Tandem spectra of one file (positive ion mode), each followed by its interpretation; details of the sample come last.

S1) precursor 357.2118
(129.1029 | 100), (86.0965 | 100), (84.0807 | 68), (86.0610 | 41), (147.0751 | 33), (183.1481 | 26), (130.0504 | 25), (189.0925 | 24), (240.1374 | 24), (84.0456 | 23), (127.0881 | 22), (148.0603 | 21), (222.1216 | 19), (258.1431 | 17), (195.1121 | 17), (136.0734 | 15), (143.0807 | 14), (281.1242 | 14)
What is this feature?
[M+H]+ of C16H28N4O5; a weak lead is Ile-Pro-Gln, CCC(C)C(N)C(=O)N1CCCC1C(=O)NC(CCC(N)=O)C(=O)O or something close to it. This scan alone may not settle the call. Eluted at 1.5 min.
Chance of each structure for C16H28N4O5 [M+H]+: Ile-Pro-Gln, CCC(C)C(N)C(=O)N1CCCC1C(=O)NC(CCC(N)=O)C(=O)O, p=31%; Leu-Pro-Gln, CC(C)CC(N)C(=O)N1CCCC1C(=O)NC(CCC(N)=O)C(=O)O, p=16%; something else, p=53%

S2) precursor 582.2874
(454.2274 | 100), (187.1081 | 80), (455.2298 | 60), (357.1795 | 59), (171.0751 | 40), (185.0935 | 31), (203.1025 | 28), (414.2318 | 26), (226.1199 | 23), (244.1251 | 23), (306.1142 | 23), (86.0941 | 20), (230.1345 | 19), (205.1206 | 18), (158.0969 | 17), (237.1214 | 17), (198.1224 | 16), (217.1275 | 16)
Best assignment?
Tentative composition C25H40N7O9+. This scan alone may not settle the call. Eluted at 1.6 min.

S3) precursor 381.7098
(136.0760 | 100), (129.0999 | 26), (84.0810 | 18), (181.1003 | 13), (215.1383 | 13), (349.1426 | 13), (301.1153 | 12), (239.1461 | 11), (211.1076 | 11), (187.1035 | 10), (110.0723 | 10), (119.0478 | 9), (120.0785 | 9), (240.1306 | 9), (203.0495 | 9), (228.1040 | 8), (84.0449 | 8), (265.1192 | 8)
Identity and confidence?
Low-mass fragments fit 136.0760 C8H10NO+, 84.0810 C5H10N+, 84.0449 C4H6NO+. Eluted at 1.6 min.

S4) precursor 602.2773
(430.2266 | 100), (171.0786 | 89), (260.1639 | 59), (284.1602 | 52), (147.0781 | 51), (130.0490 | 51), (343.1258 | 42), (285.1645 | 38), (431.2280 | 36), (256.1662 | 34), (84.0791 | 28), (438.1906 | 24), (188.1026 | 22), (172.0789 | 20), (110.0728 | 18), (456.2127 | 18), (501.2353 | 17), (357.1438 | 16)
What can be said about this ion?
Likely formula C24H39N7O11 ([M+H]+, ion C24H40N7O11+). Likely class: Carboxylic acids and derivatives. This scan alone may not settle the call. Eluted at 1.6 min.

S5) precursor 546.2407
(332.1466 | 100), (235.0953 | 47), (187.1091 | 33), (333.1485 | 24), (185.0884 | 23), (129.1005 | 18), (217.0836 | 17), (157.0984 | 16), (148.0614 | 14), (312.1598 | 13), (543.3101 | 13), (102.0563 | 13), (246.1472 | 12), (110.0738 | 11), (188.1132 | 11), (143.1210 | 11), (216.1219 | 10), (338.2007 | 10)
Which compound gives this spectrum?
Assigned ions: 312.1598 C19H22NO3+, 148.0614 C6H6N5+. Tentative composition C22H36N5O11+. Eluted at 1.6 min.

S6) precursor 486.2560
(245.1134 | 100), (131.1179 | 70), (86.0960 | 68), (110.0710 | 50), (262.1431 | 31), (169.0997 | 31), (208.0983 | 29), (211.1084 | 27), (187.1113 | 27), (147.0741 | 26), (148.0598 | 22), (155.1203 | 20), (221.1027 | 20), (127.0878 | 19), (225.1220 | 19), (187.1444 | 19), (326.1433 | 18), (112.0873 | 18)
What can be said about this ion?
Tentative composition C21H36N5O8+. This scan alone may not settle the call. Eluted at 1.6 min.

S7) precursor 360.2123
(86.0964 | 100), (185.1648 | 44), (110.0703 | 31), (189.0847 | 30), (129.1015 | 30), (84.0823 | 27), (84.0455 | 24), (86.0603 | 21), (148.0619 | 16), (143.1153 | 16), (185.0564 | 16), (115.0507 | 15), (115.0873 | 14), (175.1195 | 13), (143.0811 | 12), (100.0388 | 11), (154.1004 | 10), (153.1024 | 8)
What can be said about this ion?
Likely formula C16H29N3O6 ([M+H]+, ion C16H30N3O6+). This scan alone may not settle the call. Eluted at 1.5 min.

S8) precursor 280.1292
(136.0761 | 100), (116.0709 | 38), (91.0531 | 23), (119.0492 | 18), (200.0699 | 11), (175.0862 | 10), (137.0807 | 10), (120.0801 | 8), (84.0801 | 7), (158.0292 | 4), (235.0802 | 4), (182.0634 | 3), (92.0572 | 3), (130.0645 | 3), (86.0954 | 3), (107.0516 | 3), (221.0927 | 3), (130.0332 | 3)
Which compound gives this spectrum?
Tentative composition C13H18N3O4+. Likely class: Carboxylic acids and derivatives. Eluted at 1.7 min.

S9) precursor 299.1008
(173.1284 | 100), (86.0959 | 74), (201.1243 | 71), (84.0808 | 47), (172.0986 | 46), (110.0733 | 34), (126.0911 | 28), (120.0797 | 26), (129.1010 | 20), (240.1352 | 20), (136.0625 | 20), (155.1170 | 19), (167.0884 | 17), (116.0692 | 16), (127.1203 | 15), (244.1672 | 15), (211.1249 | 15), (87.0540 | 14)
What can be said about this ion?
Mass differences fit H3PO4 to 201.1243. Low-mass fragments fit 86.0959 C5H12N+, 84.0808 C5H10N+. Eluted at 1.4 min.

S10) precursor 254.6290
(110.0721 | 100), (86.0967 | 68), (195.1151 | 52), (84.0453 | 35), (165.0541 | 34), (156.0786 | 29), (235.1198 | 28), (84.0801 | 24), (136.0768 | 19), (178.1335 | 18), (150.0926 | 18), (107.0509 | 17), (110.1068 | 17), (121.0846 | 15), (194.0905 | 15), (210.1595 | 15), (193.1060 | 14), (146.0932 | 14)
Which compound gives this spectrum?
No annotation. Eluted at 1.4 min.

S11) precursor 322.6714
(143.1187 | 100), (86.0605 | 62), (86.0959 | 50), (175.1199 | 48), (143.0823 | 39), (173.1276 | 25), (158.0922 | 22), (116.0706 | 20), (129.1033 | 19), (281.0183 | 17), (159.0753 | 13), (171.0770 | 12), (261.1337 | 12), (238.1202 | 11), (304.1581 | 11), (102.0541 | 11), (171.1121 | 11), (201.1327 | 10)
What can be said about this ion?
Low-mass fragments fit 116.0706 C5H10NO2+, 102.0541 C4H8NO2+, 86.0959 C5H12N+, 86.0605 C4H8NO+. Eluted at 1.5 min.

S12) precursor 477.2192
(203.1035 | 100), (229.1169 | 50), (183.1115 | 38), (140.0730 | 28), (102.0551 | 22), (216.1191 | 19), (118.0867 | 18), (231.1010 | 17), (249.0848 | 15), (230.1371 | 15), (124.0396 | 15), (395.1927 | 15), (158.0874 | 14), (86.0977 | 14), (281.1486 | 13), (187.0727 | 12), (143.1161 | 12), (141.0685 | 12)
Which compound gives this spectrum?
Tentative composition C19H33N4O10+. Eluted at 1.4 min.

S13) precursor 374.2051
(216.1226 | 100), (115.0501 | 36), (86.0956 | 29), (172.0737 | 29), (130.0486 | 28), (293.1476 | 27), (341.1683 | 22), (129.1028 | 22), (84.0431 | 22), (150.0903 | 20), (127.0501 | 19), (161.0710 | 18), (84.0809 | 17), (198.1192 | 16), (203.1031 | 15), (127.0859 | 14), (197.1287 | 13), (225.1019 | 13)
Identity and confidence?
Low-mass fragments fit 129.1028 C6H13N2O+, 127.0501 C5H7N2O2+, 115.0501 C4H7N2O2+, 86.0956 C5H12N+, 84.0809 C5H10N+. Eluted at 1.7 min.

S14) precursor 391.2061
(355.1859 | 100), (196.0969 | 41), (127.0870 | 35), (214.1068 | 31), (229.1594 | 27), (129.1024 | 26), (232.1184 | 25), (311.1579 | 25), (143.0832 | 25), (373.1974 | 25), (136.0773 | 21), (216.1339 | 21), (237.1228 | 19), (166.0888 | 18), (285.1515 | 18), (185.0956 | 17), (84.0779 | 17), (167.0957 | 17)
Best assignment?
Mass differences fit 2 H2O to 355.1859. Likely formula C17H30N2O8 ([M+H]+, ion C17H31N2O8+). This scan alone may not settle the call. Eluted at 1.6 min.

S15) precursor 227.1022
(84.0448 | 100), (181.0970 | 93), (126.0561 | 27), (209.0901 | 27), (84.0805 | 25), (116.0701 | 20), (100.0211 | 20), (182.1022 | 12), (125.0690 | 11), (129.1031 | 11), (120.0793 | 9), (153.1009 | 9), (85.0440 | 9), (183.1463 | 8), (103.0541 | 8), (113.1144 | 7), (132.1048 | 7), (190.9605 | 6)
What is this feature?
Mass differences fit CH2O2 to 181.0970. Likely formula C10H14N2O4 ([M+H]+, ion C10H15N2O4+). This scan alone may not settle the call. Eluted at 1.4 min.

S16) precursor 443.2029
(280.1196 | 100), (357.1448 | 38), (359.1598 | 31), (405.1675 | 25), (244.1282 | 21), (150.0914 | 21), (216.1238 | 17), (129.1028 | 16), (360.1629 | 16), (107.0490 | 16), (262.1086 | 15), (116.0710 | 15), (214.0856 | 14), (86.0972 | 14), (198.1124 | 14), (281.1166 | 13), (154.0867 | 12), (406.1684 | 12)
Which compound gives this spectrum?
Peaks explained: 359.1598 C19H23N2O5+, 357.1448 C19H21N2O5+, 280.1196 C14H18NO5+. Tentative composition C20H31N2O9+. Eluted at 1.5 min.
Chance of each structure for C20H30N2O9 [M+H]+: CC(C)C(NC(=O)C(Cc1ccc(O)cc1)NCC(=O)C(O)C(O)C(O)CO)C(=O)O (in silico), p=6%; CC(C)C(NC(=O)C(Cc1ccc(O)cc1)NCC1(O)OC(CO)C(O)C1O)C(=O)O (in silico), p=5%; something else, p=89%

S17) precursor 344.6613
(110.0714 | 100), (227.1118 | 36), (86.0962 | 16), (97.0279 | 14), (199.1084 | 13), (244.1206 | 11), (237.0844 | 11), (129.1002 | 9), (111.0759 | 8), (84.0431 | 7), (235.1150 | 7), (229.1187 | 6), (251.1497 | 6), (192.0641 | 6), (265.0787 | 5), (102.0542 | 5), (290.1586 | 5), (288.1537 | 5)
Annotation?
Low-mass fragments fit 102.0542 C4H8NO2+, 86.0962 C5H12N+. Eluted at 1.7 min.

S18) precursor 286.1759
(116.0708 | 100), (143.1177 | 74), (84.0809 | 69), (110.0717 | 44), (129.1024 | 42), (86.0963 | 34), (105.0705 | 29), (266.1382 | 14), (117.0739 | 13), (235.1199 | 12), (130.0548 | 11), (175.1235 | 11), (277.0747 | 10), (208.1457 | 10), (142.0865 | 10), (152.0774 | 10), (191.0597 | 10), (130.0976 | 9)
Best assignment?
Peaks explained: 143.1177 C7H15N2O+, 116.0708 C5H10NO2+. Likely formula C13H23N3O4 ([M+H]+, ion C13H24N3O4+). Likely class: Carboxylic acids and derivatives. Eluted at 1.5 min.
Chance of each structure for C13H23N3O4 [M+H]+: CC(C)CC(N)C(=O)NCC(=O)N1CCCC1C(=O)O, p=15%; Gly-Leu-Pro, CC(C)CC(NC(=O)CN)C(=O)N1CCCC1C(=O)O, p=13%; Gly-Ile-Pro, CCC(C)C(NC(=O)CN)C(=O)N1CCCC1C(=O)O, p=7%; Val-Ala-Pro, CC(NC(=O)C(N)C(C)C)C(=O)N1CCCC1C(=O)O, p=4%; something else, p=61%

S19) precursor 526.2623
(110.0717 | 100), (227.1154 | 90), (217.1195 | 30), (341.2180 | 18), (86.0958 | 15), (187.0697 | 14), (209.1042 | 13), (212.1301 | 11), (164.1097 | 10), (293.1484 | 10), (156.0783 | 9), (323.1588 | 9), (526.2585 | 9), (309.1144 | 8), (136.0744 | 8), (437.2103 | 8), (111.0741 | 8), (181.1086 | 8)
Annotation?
Main product ions: 110.0717 C5H8N3+, 86.0958 C5H12N+. [M+H]+ of C22H35N7O8; a weak lead is CC(C)CC(NC(=O)CNC(=O)C(N)CCC(=O)O)C(=O)NC(Cc1cnc[nH]1)C(=O)NC(C)C(=O)O or something close to it. Likely class: Polypeptides. Eluted at 1.5 min.
Chance of each structure for C22H35N7O8 [M+H]+: CC(C)CC(NC(=O)CNC(=O)C(N)CCC(=O)O)C(=O)NC(Cc1cnc[nH]1)C(=O)NC(C)C(=O)O, p=13%; something else, p=87%

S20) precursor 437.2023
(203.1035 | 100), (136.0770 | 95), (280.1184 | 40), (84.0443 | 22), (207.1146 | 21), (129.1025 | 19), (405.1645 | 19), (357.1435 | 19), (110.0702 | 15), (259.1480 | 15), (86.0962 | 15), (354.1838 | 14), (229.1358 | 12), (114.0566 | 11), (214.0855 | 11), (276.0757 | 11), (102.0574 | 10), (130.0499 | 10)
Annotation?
Tentative composition C20H29N4O7+. This scan alone may not settle the call. Eluted at 1.4 min.

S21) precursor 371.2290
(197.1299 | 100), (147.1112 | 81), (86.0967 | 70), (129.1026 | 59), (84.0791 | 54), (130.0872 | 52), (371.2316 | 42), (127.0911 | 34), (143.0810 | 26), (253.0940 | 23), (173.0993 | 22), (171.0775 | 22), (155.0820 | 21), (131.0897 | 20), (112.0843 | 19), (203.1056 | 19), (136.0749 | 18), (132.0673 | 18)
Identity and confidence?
Assigned ions: 129.1026 C6H13N2O+, 86.0967 C5H12N+. Tentative composition C17H31N4O5+. Eluted at 1.5 min.

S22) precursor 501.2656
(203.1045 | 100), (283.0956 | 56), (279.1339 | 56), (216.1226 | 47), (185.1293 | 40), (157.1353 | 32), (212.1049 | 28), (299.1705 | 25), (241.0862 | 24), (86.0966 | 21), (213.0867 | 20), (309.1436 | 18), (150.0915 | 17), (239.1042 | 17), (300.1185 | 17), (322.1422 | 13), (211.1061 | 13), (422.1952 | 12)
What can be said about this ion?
Tentative composition C21H37N6O8+. This scan alone may not settle the call. Eluted at 1.5 min.
Chance of each structure for C21H36N6O8 [M+H]+: CC(C)CC(NC(=O)C(C)N)C(=O)NC(CC(N)=O)C(=O)NC(CO)C(=O)N1CCCC1C(=O)O, p=11%; CCC(C)C(N)C(=O)NC(C)C(=O)NCC(=O)NCC(=O)N1CCCC1C(=O)NC(CO)C(=O)O, p=6%; something else, p=83%

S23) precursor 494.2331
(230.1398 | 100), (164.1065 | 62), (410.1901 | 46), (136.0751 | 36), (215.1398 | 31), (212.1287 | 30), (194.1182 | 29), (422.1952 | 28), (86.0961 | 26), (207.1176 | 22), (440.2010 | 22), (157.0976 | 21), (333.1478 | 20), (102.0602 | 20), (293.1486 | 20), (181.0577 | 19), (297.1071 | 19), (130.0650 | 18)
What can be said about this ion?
Mass differences fit 3 H2O to 440.2010. Tentative composition C20H36N3O11+. This scan alone may not settle the call. Eluted at 1.6 min.

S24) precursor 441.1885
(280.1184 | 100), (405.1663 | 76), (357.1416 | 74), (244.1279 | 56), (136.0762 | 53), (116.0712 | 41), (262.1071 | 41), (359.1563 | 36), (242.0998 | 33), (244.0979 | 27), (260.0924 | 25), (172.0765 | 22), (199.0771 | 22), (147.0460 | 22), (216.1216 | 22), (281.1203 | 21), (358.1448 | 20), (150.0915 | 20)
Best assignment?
Mass differences fit 2 H2O to 405.1663. Main product ions: 405.1663 C20H25N2O7+, 280.1184 C14H18NO5+, 262.1071 C14H16NO4+, 244.0979 C14H14NO3+, 136.0762 C8H10NO+, 116.0712 C5H10NO2+. Likely formula C20H28N2O9 ([M+H]+, ion C20H29N2O9+). Likely class: Carboxylic acids and derivatives. Eluted at 1.4 min.
Chance of each structure for C20H28N2O9 [M+H]+: O=C(CNC(Cc1ccc(O)cc1)C(=O)N1CCCC1C(=O)O)C(O)C(O)C(O)CO (in silico), p=7%; O=C(O)C1CCCN1C(=O)C(Cc1ccc(O)cc1)NCC1(O)OC(CO)C(O)C1O (in silico), p=6%; something else, p=87%

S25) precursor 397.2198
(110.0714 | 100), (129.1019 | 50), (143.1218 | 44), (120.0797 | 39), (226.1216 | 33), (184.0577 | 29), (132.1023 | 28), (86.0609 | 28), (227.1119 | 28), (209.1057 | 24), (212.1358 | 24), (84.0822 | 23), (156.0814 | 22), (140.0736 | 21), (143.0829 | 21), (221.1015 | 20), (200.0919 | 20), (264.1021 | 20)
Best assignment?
Peaks explained: 132.1023 C6H14NO2+, 129.1019 C6H13N2O+, 110.0714 C5H8N3+, 86.0609 C4H8NO+. Tentative composition C17H29N6O5+. Eluted at 1.6 min.

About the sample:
Mass spectrometer: maXis
Time: 72 h anaerobic incubation
Run type: medium control
Extract: methanol
Method: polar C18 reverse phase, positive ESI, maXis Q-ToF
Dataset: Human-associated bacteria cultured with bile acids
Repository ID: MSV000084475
